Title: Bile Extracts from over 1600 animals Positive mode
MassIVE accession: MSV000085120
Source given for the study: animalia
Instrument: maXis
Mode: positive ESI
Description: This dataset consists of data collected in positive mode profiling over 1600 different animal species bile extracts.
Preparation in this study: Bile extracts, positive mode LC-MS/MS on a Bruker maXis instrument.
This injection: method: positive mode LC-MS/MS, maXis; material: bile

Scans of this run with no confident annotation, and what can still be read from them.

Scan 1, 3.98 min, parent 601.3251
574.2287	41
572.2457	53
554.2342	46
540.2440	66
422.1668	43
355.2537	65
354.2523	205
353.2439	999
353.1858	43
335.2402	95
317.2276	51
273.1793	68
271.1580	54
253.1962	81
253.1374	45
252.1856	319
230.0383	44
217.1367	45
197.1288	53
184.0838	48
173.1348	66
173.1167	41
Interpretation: Best ion formula, uncertain: C30H49O12+. This scan alone may not settle the call. Some main peaks are unassigned, so the spectrum may be mixed.

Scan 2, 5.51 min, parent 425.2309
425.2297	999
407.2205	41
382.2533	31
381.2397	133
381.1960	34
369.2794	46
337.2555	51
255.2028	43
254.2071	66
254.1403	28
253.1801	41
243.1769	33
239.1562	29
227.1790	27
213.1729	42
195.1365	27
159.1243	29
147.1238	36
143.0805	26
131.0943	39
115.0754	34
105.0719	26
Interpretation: Mass differences fit H2O to 407.2205, CO2 to 381.2397. Low-mass fragments fit 147.1238 C5H15N4O+.

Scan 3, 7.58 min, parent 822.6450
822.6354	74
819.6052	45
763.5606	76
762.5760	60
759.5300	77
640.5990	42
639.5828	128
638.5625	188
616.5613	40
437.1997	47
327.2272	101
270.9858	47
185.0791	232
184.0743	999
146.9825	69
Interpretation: A weak lead: SM 43:5;O2, C48H89N2O6P, [M+H]+. What was isolated is the M+1 isotope of that ion.

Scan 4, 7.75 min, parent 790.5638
606.5526	106 [C35H77NO4P+]
605.5401	262
185.0792	95
184.0733	999
146.9819	52
Interpretation: A weak lead: PC 34:2;O2, C42H80NO10P, [M+H]+.
